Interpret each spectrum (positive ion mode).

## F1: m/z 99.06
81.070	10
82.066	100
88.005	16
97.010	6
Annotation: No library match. Formula: undetermined. RT 11.0 min.

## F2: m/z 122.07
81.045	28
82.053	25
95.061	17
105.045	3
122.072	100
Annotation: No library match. Formula: undetermined. Fragments with one fitting formula: 95.061 C5H7N2+, 81.045 C4H5N2+. RT 11.0 min.

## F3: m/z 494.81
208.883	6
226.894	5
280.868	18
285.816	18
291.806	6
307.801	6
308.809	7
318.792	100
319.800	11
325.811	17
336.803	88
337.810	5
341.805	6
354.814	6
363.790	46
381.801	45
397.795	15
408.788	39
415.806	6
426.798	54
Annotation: Reads as inorganic or metal-containing ion. RT 11.1 min.

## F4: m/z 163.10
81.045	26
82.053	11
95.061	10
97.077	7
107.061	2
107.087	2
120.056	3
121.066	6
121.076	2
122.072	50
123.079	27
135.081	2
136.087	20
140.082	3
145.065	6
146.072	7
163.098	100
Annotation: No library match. Formula: undetermined. Fragments with one fitting formula: 95.061 C5H7N2+, 81.045 C4H5N2+. RT 11.1 min.

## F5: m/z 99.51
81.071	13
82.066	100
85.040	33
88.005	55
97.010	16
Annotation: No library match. Formula: undetermined. RT 11.1 min.

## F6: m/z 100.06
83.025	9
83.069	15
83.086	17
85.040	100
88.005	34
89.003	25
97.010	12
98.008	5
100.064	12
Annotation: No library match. Formula: undetermined. RT 11.1 min.

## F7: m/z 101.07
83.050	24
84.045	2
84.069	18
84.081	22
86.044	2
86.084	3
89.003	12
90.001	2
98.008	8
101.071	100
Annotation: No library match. Formula: undetermined. Fragments with one fitting formula: 84.045 C4H6NO+. RT 11.1 min.

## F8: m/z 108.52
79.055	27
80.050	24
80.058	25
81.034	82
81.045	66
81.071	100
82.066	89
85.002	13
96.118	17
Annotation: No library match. Formula: undetermined. RT 11.1 min.

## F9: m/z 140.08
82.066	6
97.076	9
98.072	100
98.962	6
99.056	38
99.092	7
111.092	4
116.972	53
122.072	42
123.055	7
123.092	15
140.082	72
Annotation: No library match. Formula: undetermined. RT 11.1 min.

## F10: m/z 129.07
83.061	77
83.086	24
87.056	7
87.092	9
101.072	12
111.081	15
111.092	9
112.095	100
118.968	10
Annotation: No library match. Formula: undetermined. RT 11.1 min.

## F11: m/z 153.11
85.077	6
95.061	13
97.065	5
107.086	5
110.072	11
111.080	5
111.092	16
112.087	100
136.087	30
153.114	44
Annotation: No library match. Formula: undetermined. Fragments with one fitting formula: 85.077 C4H9N2+. RT 11.1 min.

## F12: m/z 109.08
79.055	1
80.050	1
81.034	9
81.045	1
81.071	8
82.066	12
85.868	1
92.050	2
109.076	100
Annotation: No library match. Formula: undetermined. RT 11.1 min.

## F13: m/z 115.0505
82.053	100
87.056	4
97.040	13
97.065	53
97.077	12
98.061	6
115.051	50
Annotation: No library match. Formula: undetermined. Fragments with one fitting formula: 97.040 C4H5N2O+. RT 11.1 min.

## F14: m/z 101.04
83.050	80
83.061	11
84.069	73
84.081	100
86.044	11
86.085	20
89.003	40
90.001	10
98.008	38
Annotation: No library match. Formula: undetermined. RT 11.1 min.

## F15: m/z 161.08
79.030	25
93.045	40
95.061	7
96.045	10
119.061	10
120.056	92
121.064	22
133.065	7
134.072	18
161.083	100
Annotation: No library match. Formula: undetermined. Fragments with one fitting formula: 95.061 C5H7N2+. RT 11.1 min.

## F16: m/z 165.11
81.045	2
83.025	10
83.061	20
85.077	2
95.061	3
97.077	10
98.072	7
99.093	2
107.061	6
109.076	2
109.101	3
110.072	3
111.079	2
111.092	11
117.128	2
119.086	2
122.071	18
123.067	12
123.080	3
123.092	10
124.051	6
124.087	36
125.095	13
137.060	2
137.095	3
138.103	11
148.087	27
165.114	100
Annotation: The ion at 83.061 would be the monomer if this is a proton-bound dimer. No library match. Formula: undetermined. Fragments with one fitting formula: 111.092 C6H11N2+, 99.093 C5H11N2+, 97.077 C5H9N2+, 85.077 C4H9N2+, 83.061 C4H7N2+. RT 11.1 min.

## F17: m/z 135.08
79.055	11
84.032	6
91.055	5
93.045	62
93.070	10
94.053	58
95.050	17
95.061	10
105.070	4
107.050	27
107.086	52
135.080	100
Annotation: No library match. Formula: undetermined. Fragments with one fitting formula: 107.086 C8H11+, 105.070 C8H9+, 95.061 C5H7N2+, 93.070 C7H9+, 91.055 C7H7+, 79.055 C6H7+. RT 11.1 min.

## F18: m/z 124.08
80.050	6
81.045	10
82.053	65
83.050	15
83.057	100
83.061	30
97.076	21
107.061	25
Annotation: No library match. Formula: undetermined. RT 11.1 min.

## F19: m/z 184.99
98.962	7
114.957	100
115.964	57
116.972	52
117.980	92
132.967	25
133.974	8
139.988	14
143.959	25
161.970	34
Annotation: Reads as inorganic or metal-containing ion. RT 11.1 min.

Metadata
MS platform: Q Exactive
Dose: 100 nM
Method: Q Exactive
Material: mixture of 137 standard compounds
Run type: standard
Dataset: 137 Standarts QE No Background
